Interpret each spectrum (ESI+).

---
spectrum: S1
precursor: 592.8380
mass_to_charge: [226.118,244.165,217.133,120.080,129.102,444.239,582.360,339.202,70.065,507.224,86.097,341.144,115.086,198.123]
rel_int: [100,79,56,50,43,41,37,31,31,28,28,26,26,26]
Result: Low-mass fragments fit 120.080 C8H10N+, 115.086 C5H11N2O+, 86.097 C5H12N+, 70.065 C4H8N+. Possible markers: 120.080 (phenylalanine immonium), 86.097 (leucine or isoleucine immonium), 70.065 (proline immonium). Formula: undetermined. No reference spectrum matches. RT = 241 s

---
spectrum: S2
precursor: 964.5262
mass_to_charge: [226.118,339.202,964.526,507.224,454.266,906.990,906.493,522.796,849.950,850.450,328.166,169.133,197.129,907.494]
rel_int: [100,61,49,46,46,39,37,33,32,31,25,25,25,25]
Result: Formula: undetermined. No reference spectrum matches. RT = 264 s

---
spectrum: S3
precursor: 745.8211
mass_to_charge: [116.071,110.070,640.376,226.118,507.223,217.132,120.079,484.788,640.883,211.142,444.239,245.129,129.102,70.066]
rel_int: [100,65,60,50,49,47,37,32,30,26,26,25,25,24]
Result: Low-mass fragments fit 116.071 C5H10NO2+, 110.070 C5H8N3+, 70.066 C4H8N+. Possible markers: 110.070 (histidine immonium), 70.066 (proline immonium). Formula: undetermined. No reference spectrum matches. RT = 285 s

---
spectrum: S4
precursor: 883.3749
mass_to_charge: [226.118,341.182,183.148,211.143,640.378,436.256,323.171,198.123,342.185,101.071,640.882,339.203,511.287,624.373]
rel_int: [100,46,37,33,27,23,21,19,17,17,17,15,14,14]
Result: Low-mass fragments fit 101.071 C4H9N2O+. Formula: undetermined. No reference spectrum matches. RT = 304 s

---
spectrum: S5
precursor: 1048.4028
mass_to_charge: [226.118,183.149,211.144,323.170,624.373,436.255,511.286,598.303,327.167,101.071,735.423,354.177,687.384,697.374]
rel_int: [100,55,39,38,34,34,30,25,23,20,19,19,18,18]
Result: Low-mass fragments fit 101.071 C4H9N2O+. Formula: undetermined. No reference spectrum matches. RT = 305 s

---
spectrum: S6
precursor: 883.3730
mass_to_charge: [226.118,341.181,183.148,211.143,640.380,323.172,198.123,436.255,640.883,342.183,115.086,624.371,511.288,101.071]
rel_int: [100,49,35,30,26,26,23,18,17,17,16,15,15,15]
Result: Low-mass fragments fit 115.086 C5H11N2O+, 101.071 C4H9N2O+. Formula: undetermined. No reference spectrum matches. RT = 306 s

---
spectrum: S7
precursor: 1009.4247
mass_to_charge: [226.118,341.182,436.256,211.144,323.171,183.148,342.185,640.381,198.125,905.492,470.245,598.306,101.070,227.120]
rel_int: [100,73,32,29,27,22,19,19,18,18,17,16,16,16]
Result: Low-mass fragments fit 101.070 C4H9N2O+. Formula: undetermined. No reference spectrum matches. RT = 306 s

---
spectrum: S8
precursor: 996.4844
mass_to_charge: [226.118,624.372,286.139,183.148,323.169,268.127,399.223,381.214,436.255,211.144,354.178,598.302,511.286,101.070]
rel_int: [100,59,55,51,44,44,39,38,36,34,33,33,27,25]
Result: Low-mass fragments fit 101.070 C4H9N2O+. Formula: undetermined. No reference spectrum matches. RT = 316 s

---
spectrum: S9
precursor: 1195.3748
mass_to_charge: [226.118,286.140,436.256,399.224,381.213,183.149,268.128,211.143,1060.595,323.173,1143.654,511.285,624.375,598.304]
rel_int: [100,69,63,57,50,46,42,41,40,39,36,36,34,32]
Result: Formula: undetermined. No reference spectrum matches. RT = 319 s

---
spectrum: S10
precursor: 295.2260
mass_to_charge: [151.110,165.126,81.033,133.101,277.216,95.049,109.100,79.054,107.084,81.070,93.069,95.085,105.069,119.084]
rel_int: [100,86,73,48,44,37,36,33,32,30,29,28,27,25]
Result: Composition C18H31O3+; not identified further. Class: Fatty Acyls. RT = 408 s.
Fragment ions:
  m/z 277.216 C18H29O2+ (H2O lost)
  m/z 165.126 C11H17O+
  m/z 133.101 C10H13+
  m/z 119.084 C9H11+
  m/z 109.100 C8H13+
  m/z 107.084 C8H11+
  m/z 105.069 C8H9+
  m/z 95.085 C7H11+
  m/z 95.049 C6H7O+
  m/z 93.069 C7H9+
  m/z 81.070 C6H9+
  m/z 81.033 C5H5O+
  m/z 79.054 C6H7+

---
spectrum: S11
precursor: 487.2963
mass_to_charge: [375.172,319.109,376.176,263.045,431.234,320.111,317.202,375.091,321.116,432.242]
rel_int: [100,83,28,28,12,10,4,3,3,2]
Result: [M+H]+ of C29H43O4P; best candidate, uncertain: CC(C)(C)c1cc2c(c(C(C)(C)C)c1)OP(=O)(O)Oc1c(cc(C(C)(C)C)cc1C(C)(C)C)C2. Class: Organic phosphoric acids and derivatives. RT = 455 s.
Fragment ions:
  m/z 431.234 C25H36O4P+ (C4H8 lost)
  m/z 375.172 C21H28O4P+
  m/z 319.109 C17H20O4P+
  m/z 263.045 C13H12O4P+
Chance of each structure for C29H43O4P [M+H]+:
  CC(C)(C)c1cc2c(c(C(C)(C)C)c1)OP(=O)(O)Oc1c(cc(C(C)(C)C)cc1C(C)(C)C)C2 (0.58)
  none of these (0.42)

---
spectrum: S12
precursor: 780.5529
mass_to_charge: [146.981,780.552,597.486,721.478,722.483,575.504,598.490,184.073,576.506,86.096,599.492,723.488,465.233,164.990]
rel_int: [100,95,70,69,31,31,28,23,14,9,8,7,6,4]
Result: Tentatively the lipid PC 34:2 (C42H80NO8P, [M+Na]+). RT = 504 s.
Fragment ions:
  m/z 780.552 C42H80NNaO8P+ precursor
  m/z 721.478 C39H71NaO8P+ (C3H9N lost)
  m/z 465.233 C23H39NaO6P+
  m/z 146.981 C2H5NaO4P+
  m/z 86.096 C5H12N+

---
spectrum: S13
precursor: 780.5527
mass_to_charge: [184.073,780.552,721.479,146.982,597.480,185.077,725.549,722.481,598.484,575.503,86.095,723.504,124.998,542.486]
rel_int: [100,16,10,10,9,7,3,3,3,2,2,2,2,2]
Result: Best ion formula, uncertain: C42H80NNaO8P+. Class: Glycerophospholipids. RT = 515 s.
Fragment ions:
  m/z 780.552 C42H80NNaO8P+ precursor
  m/z 721.479 C39H71NaO8P+ (C3H9N lost)
  m/z 146.982 C2H5NaO4P+

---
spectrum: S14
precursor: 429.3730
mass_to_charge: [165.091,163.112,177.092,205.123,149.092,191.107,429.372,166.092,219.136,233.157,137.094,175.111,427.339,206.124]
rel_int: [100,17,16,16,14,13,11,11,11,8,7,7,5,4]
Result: Composition C29H49O2+; not identified further. Class: Prenol lipids. This scan alone may not settle the call. RT = 616 s.
Fragment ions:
  m/z 429.372 C29H49O2+ precursor
  m/z 219.136 C14H19O2+
  m/z 205.123 C13H17O2+
  m/z 191.107 C12H15O2+
  m/z 175.111 C12H15O+
  m/z 165.091 C10H13O2+
Chance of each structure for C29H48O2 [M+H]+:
  C=C(C)CCCC(C)CCCC(C)CCCC1(C)CCc2c(C)c(O)c(C)c(C)c2O1 (0.30)
  C=C(C)C(CCC(C)CCCC(C)C)CCC1(C)CCc2c(C)c(O)c(C)c(C)c2O1 (0.03)
  none of these (0.67)

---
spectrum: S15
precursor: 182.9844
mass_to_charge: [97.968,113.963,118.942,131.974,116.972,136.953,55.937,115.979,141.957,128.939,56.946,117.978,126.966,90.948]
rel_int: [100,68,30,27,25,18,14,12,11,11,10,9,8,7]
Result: Likely inorganic or metal-containing ion. RT = 741 s

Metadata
Organism or sample type: Homo sapiens
Instrument: maXis
Study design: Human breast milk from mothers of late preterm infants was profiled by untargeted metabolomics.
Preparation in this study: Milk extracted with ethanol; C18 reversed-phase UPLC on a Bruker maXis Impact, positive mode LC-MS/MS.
Sample: clinical group: healthy; extract: ethanol; method: C18 RP-UPLC, positive mode, Bruker maXis Impact; material: breast milk
Tags: SEED, untargeted metabolomics, human breast milk
